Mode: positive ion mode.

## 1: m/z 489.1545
dominant (>70%) at m/z 291.101 [C19H15O3+]	319.096 [C20H15O4+]	351.123 [C21H19O5+].
major (30-70%) at m/z 109.101 [C8H13+]	173.117	259.075 [C18H11O2+]	290.093 [C19H14O3+•]	320.102.
minor (10-30%) at m/z 67.055 [C5H7+]	81.070 [C6H9+]	95.086 [C7H11+]	107.085 [C8H11+]	121.101 [C9H13+]	125.096 [C8H13O+]	140.068	227.128	229.143	231.081 [C17H11O+]	245.138	260.081	276.077 [C18H12O3+•]	287.069 [C19H11O3+]	292.105	304.072 [C19H12O4+•]	305.080 [C19H13O4+]	336.099 [C20H16O5+•]	352.126	455.265.
Call: Likely formula C28H24O8 ([M+H]+, ion C28H25O8+). A better scan would help confirm this. It comes off at 257 s.

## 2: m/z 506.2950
dominant (>70%) at m/z 227.128 [C12H19O4+].
major (30-70%) at m/z 125.096 [C8H13O+].
minor (10-30%) at m/z 67.055 [C5H7+]	81.070 [C6H9+]	83.086 [C6H11+]	93.070 [C7H9+]	95.086 [C7H11+]	97.101 [C7H13+]	107.049 [C7H7O+]	107.086 [C8H11+]	109.101 [C8H13+]	111.044 [C6H7O2+]	121.028 [C7H5O2+]	121.101 [C9H13+]	133.101 [C10H13+]	137.060 [C8H9O2+]	140.068	163.111 [C11H15O+]	181.122 [C11H17O2+]	189.112 [C9H17O4+]	191.107 [C12H15O2+]	228.131	245.138 [C12H21O5+]	283.153 [C15H23O5+]	453.248 [C24H37O8+ loss of 2 H2O + NH3]	471.258 [C24H39O9+ loss of H2O + NH3].
trace (<10%) at m/z 119.086 [C9H11+]	135.117 [C10H15+].
Call: Likely formula C24H40O10 ([M+NH4]+, ion C24H44NO10+). It comes off at 246 s.

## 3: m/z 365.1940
dominant (>70%) at m/z 365.193 [C20H29O6+ (precursor)].
major (30-70%) at m/z 285.184 [C19H25O2+ loss of CH4O4].
minor (10-30%) at m/z 67.055 [C5H7+]	81.070 [C6H9+]	93.070 [C7H9+]	95.085 [C7H11+]	107.086 [C8H11+]	109.101 [C8H13+]	113.096 [C7H13O+]	121.101 [C9H13+]	125.096 [C8H13O+]	133.101 [C10H13+]	147.117 [C11H15+]	173.117 [C9H17O3+]	173.133 [C13H17+]	189.112 [C9H17O4+]	217.122 [C14H17O2+]	255.174 [C18H23O+]	257.190 [C18H25O+]	263.126 [C15H19O4+]	267.175 [C19H23O+ loss of CH6O5]	273.185 [C18H25O2+ loss of C2H4O4]	287.200 [C19H27O2+ loss of CH2O4]	301.179 [C19H25O3+ loss of CH2O2 + H2O]	303.194 [C19H27O3+ loss of CH2O3]	331.190	347.184 [C20H27O5+ loss of H2O]	349.201.
Call: Ion formula probably C20H29O6+. A better scan would help confirm this. It comes off at 247 s.

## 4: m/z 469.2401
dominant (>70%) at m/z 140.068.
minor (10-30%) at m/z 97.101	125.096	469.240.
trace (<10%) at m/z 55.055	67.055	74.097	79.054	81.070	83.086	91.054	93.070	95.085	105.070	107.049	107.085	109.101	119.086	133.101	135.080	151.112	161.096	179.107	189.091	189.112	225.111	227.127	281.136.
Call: Fragments with one fitting formula: 133.101 C10H13+, 107.085 C8H11+, 97.101 C7H13+, 83.086 C6H11+, 74.097 C4H12N+. It comes off at 249 s.

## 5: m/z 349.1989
dominant (>70%) at m/z 173.117 [C9H17O3+]	349.199 [C20H29O5+ (precursor)].
major (30-70%) at m/z 109.101 [C8H13+]	155.107 [C9H15O2+].
minor (10-30%) at m/z 67.055 [C5H7+]	81.070 [C6H9+]	174.121	261.146.
trace (<10%) at m/z 57.034	69.070	71.049	83.086	93.070 [C7H9+]	95.085 [C7H11+]	107.086 [C8H11+]	110.104	111.080	119.086 [C9H11+]	125.096	135.080	137.096 [C9H13O+]	156.110	257.189 [C18H25O+ loss of C2H4O4]	277.216	285.184 [C19H25O2+ loss of CH2O2 + H2O]	295.225	303.194 [C19H27O3+ loss of CH2O2]	331.190 [C20H27O4+ loss of H2O].
Call: Likely formula C20H28O5 ([M+H]+, ion C20H29O5+). A better scan would help confirm this. It comes off at 248 s.

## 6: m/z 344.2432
dominant (>70%) at m/z 81.070 [C6H9+]	95.086 [C7H11+]	169.086 [C9H13O3+]	291.195 [C18H27O3+ loss of 2 H2O + NH3].
major (30-70%) at m/z 67.055 [C5H7+]	69.070 [C5H9+]	79.054 [C6H7+]	81.034 [C5H5O+]	83.086 [C6H11+]	91.054 [C7H7+]	93.070 [C7H9+]	95.049 [C6H7O+]	97.065 [C6H9O+]	97.101 [C7H13+]	105.070 [C8H9+]	107.086 [C8H11+]	109.065 [C7H9O+]	109.101 [C8H13+]	119.085 [C9H11+]	121.101 [C9H13+]	123.080 [C8H11O+]	125.096 [C8H13O+]	131.085 [C10H11+]	133.101 [C10H13+]	149.096 [C10H13O+]	151.075 [C9H11O2+]	175.112 [C12H15O+]	273.184 [C18H25O2+ loss of H9NO3].
Call: Tentatively the lipid FA 18:3;O3 (C18H30O5, [M+NH4]+). It comes off at 245 s.

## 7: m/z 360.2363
dominant (>70%) at m/z 95.086 [C7H11+].
major (30-70%) at m/z 67.055 [C5H7+]	79.054 [C6H7+]	81.070 [C6H9+]	93.070 [C7H9+]	107.086 [C8H11+]	109.101 [C8H13+]	119.085 [C9H11+]	123.080 [C8H11O+]	125.096 [C8H13O+]	137.096 [C9H13O+]	155.107 [C9H15O2+]	189.112 [C9H17O4+].
minor (10-30%) at m/z 55.055 [C4H7+]	57.034 [C3H5O+]	69.070 [C5H9+]	71.049 [C4H7O+]	83.086 [C6H11+]	91.054 [C7H7+]	97.101 [C7H13+]	105.070 [C8H9+]	113.096 [C7H13O+]	121.101 [C9H13+]	135.080 [C9H11O+]	137.060 [C8H9O2+]	151.075 [C9H11O2+]	153.091 [C9H13O2+]	173.117 [C9H17O3+].
Call: Ion formula probably C18H34NO6+. It comes off at 256 s.

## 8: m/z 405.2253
dominant (>70%) at m/z 405.226 [C21H34NaO6+ (precursor)].
major (30-70%) at m/z 67.055 [C5H7+]	109.101 [C8H13+]	125.096 [C8H13O+]	155.107 [C9H15O2+]	173.117 [C9H17O3+]	217.143 [C11H21O4+]	229.143 [C12H21O4+]	277.216 [C18H29O2+]	371.243.
minor (10-30%) at m/z 55.055 [C4H7+]	79.054 [C6H7+]	81.070 [C6H9+]	83.086 [C6H11+]	93.070 [C7H9+]	95.086 [C7H11+]	97.101 [C7H13+]	105.034 [C7H5O+]	107.085 [C8H11+]	119.086 [C9H11+]	137.096 [C9H13O+]	189.112 [C9H17O4+]	199.132 [C11H19O3+]	293.210	295.226 [C18H31O3+]	353.233 [C20H33O5+ loss of CHNaO]	373.199 [C20H30NaO5+ loss of CH4O].
trace (<10%) at m/z 151.112 [C10H15O+].
Call: Likely formula C21H34O6 ([M+Na]+, ion C21H34NaO6+). It comes off at 246 s.

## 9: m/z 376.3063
dominant (>70%) at m/z 155.107 [C9H15O2+].
major (30-70%) at m/z 95.086 [C7H11+]	109.101 [C8H13+]	123.080 [C8H11O+]	149.096 [C10H13O+]	151.075 [C9H11O2+]	317.211.
minor (10-30%) at m/z 67.055 [C5H7+]	81.070 [C6H9+]	93.070 [C7H9+]	99.080 [C6H11O+]	105.070 [C8H9+]	107.049 [C7H7O+]	107.086 [C8H11+]	119.086 [C9H11+]	121.101 [C9H13+]	125.096 [C8H13O+]	137.096 [C9H13O+]	141.091 [C8H13O2+]	163.112 [C11H15O+]	169.086 [C9H13O3+]	173.118 [C9H17O3+]	187.097 [C9H15O4+]	189.112 [C9H17O4+]	227.128	253.195	271.205	331.189.
Call: Ion formula probably C20H42NO5+. It comes off at 248 s.

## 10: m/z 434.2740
dominant (>70%) at m/z 227.128 [C12H19O4+]	229.143 [C12H21O4+]	245.138 [C12H21O5+].
major (30-70%) at m/z 109.101 [C8H13+]	125.096 [C8H13O+]	189.112 [C9H17O4+]	399.238 [C21H35O7+ loss of H2O + NH3].
minor (10-30%) at m/z 67.055 [C5H7+]	97.101 [C7H13+]	155.107 [C9H15O2+]	171.102 [C9H15O3+]	173.117 [C9H17O3+]	228.131	230.147	246.142	400.241.
trace (<10%) at m/z 55.055 [C4H7+]	81.070 [C6H9+]	83.086 [C6H11+]	93.070 [C7H9+]	95.086 [C7H11+]	107.086 [C8H11+]	119.086 [C9H11+]	126.099	135.080 [C9H11O+]	137.096 [C9H13O+]	153.091 [C9H13O2+]	190.116.
Call: Likely formula C21H36O8 ([M+NH4]+, ion C21H40NO8+). It comes off at 254 s.

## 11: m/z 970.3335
dominant (>70%) at m/z 105.033 [C7H5O+]	107.049 [C7H7O+].
major (30-70%) at m/z 213.091 [C14H13O2+]	267.086 [C13H15O6+].
trace (<10%) at m/z 69.034 [C4H5O+]	79.054	95.049 [C6H7O+]	97.028	106.037	108.052	111.044	119.049 [C8H7O+]	121.028	123.044	127.039 [C6H7O3+]	137.060	139.039 [C7H7O3+]	199.075	214.094	231.065 [C13H11O4+]	249.075 [C13H13O5+]	250.079	268.089	277.070	295.080	373.128	447.346.
Call: Likely formula C47H52O21 ([M+NH4]+, ion C47H56NO21+). It comes off at 243 s.

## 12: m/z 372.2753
dominant (>70%) at m/z 107.049 [C7H7O+].
major (30-70%) at m/z 355.188.
minor (10-30%) at m/z 67.055 [C5H7+]	79.054 [C6H7+]	81.070 [C6H9+]	93.070 [C7H9+]	95.086 [C7H11+]	97.101 [C7H13+]	99.080 [C6H11O+]	105.034 [C7H5O+]	107.085 [C8H11+]	109.101 [C8H13+]	125.096 [C8H13O+]	167.070 [C9H11O3+]	254.198.
trace (<10%) at m/z 55.055 [C4H7+]	83.086 [C6H11+]	105.070 [C8H9+]	119.086 [C9H11+]	121.029 [C7H5O2+]	121.101 [C9H13+]	131.085 [C10H11+]	133.101 [C10H13+]	151.075 [C9H11O2+]	169.086 [C9H13O3+]	173.117 [C9H17O3+]	187.076 [C12H11O2+]	291.195 [C18H27O3+ loss of C2H11NO2].
Call: Likely formula C20H34O5 ([M+NH4]+, ion C20H38NO5+). A better scan would help confirm this. It comes off at 244 s.
Possible structures for C20H34O5 [M+NH4]+ (probability): 13,14-dihydro-15-keto-PGF2alpha (LMFA03010027), CCCCCC(=O)CCC1C(O)CC(O)C1CC=CCCCC(=O)O: 0.26; not listed: 0.74

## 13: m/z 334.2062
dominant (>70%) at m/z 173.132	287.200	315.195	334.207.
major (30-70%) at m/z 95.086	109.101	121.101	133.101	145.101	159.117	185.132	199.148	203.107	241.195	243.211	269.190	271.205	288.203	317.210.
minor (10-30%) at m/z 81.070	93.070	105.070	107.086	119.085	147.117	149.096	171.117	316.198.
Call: Fragments with one fitting formula: 173.132 C13H17+, 171.117 C13H15+, 159.117 C12H15+, 147.117 C11H15+, 145.101 C11H13+, 133.101 C10H13+, 121.101 C9H13+, 119.085 C9H11+, 109.101 C8H13+, 107.086 C8H11+, 105.070 C8H9+, 95.086 C7H11+, 93.070 C7H9+, 81.070 C6H9+. It comes off at 254 s.

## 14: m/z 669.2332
dominant (>70%) at m/z 319.096 [C20H15O4+].
major (30-70%) at m/z 321.111 [C20H17O4+]	341.266	349.199	351.123 [C21H19O5+]	351.214	353.230.
minor (10-30%) at m/z 105.034 [C7H5O+]	107.049 [C7H7O+]	119.049 [C8H7O+]	121.029 [C7H5O2+]	167.070 [C9H11O3+]	191.070 [C11H11O3+]	291.101 [C19H15O3+]	301.085 [C20H13O3+]	309.111 [C19H17O4+]	320.101	335.217	341.173 [C21H25O4+]	342.270	350.201	352.128	352.218.
trace (<10%) at m/z 140.068	273.090 [C19H13O2+]	276.079	290.094	322.115.
Call: Ion formula probably C38H37O11+. It comes off at 242 s.

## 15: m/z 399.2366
dominant (>70%) at m/z 67.055 [C5H7+]	109.101 [C8H13+]	125.096 [C8H13O+].
major (30-70%) at m/z 74.097	81.070 [C6H9+]	83.086 [C6H11+]	95.086 [C7H11+]	97.101 [C7H13+]	107.085 [C8H11+]	173.132 [C13H17+]	189.112 [C9H17O4+]	227.127 [C12H19O4+]	269.189 [C19H25O+]	287.200 [C19H27O2+]	365.233	399.237 [C21H35O7+ (precursor)].
minor (10-30%) at m/z 55.055 [C4H7+]	79.054 [C6H7+]	93.070 [C7H9+]	119.085 [C9H11+]	121.101 [C9H13+]	133.101 [C10H13+]	151.112 [C10H15O+]	181.122 [C11H17O2+]	199.148 [C15H19+]	217.159 [C15H21O+]	241.195 [C18H25+]	291.193.
Call: Ion formula probably C21H35O7+. A better scan would help confirm this. It comes off at 251 s.

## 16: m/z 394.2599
dominant (>70%) at m/z 329.174.
major (30-70%) at m/z 297.184 [C20H25O2+ loss of C2H11NO3]	313.179 [C20H25O3+ loss of C2H11NO2]	331.190 [C20H27O4+ loss of C2H9NO].
minor (10-30%) at m/z 95.085 [C7H11+]	107.085 [C8H11+]	251.179 [C19H23+]	285.184 [C19H25O2+]	298.187	330.177	332.194.
trace (<10%) at m/z 59.061	67.055 [C5H7+]	81.070 [C6H9+]	93.070 [C7H9+]	99.080 [C6H11O+]	109.101 [C8H13+]	125.096 [C8H13O+]	133.101 [C10H13+]	147.081 [C10H11O+]	157.101 [C12H13+]	175.075 [C11H11O2+]	199.075 [C13H11O2+]	267.175 [C19H23O+]	286.187	301.144	314.182	349.200 [C20H29O5+ loss of C2H7N].
Call: Ion formula probably C22H36NO5+. A better scan would help confirm this. It comes off at 253 s.

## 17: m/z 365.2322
dominant (>70%) at m/z 113.096 [C7H13O+]	125.096 [C8H13O+]	189.112 [C9H17O4+]	287.200 [C19H27O2+ loss of C2H6O3]	349.201 [C20H29O5+ loss of CH4].
major (30-70%) at m/z 81.070 [C6H9+]	95.085 [C7H11+]	97.101 [C7H13+]	107.086 [C8H11+]	109.101 [C8H13+]	121.101 [C9H13+]	141.091 [C8H13O2+]	147.117 [C11H15+]	173.117 [C9H17O3+]	173.133 [C13H17+]	185.132 [C14H17+]	199.148 [C15H19+]	241.195 [C18H25+]	259.205 [C18H27O+]	269.190 [C19H25O+ loss of C2H8O4]	277.216 [C18H29O2+ loss of C3H4O3]	279.158 [C16H23O4+ loss of C5H10O]	285.184 [C19H25O2+ loss of C2H8O3]	303.194 [C19H27O3+ loss of C2H6O2]	365.233 [C21H33O5+ (precursor)].
minor (10-30%) at m/z 93.070 [C7H9+]	159.117 [C12H15+]	171.117 [C13H15+].
Call: Likely formula C21H32O5 ([M+H]+, ion C21H33O5+). A better scan would help confirm this. It comes off at 245 s.

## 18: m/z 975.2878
dominant (>70%) at m/z 105.033 [C7H5O+].
major (30-70%) at m/z 107.049 [C7H7O+]	133.026 [C6H6NaO2+]	179.031 [C7H8NaO4+].
minor (10-30%) at m/z 135.042 [C6H8NaO2+]	162.029 [C7H7NaO3+•]	255.062 [C13H12NaO4+]	273.073 [C13H14NaO5+]	289.068 [C13H14NaO6+]	335.073 [C14H16NaO8+]	447.126	541.168.
trace (<10%) at m/z 69.034 [C4H5O+]	95.049	106.037	118.039	127.039 [C6H7O3+]	185.042 [C6H10NaO5+]	211.073	229.083 [C12H14NaO3+]	237.052 [C13H10NaO3+]	241.084 [C13H14NaO3+]	309.094 [C13H18NaO7+]	413.119	430.123	534.148	551.152	645.196.
Call: Ion formula probably C47H52NaO21+. It comes off at 243 s.

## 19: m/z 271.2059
dominant (>70%) at m/z 195.138	271.205 [C19H27O+ (precursor)].
major (30-70%) at m/z 255.159.
minor (10-30%) at m/z 81.070 [C6H9+]	95.086 [C7H11+]	109.101 [C8H13+]	119.086 [C9H11+]	131.086 [C10H11+]	137.096 [C9H13O+]	145.101 [C11H13+]	157.101 [C12H13+]	171.117 [C13H15+]	173.132 [C13H17+ loss of C6H10O]	185.132 [C14H17+ loss of C5H10O]	189.127 [C13H17O+ loss of C6H10]	197.132 [C15H17+ loss of C4H10O]	211.148 [C16H19+ loss of C3H8O]	213.164 [C16H21+ loss of C3H6O]	253.196 [C19H25+ loss of H2O].
trace (<10%) at m/z 93.070 [C7H9+]	107.086 [C8H11+]	121.101 [C9H13+]	133.101 [C10H13+]	147.117 [C11H15+]	155.086 [C12H11+]	159.117 [C12H15+]	169.101 [C13H13+]	183.117 [C14H15+ loss of C5H12O].
Call: Likely formula C19H28O2 ([M+H-H2O]+, ion C19H27O+). A better scan would help confirm this. It comes off at 251 s.
Possible structures for C19H28O2 [M+H-H2O]+ (probability): 18-Norabieta-8,11,13-triene-4,15-diol, CC(C)(O)c1ccc2c(c1)CCC1C(C)(O)CCCC21C: 0.21; not listed: 0.79

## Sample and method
Organism or sample type: Mus musculus
MS platform: Q Exactive
Study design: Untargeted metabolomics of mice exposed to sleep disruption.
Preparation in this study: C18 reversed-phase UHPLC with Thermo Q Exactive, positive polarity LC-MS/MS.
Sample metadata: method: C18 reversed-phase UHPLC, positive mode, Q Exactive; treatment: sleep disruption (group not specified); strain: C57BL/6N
Project: ONR MouseStudy
Repository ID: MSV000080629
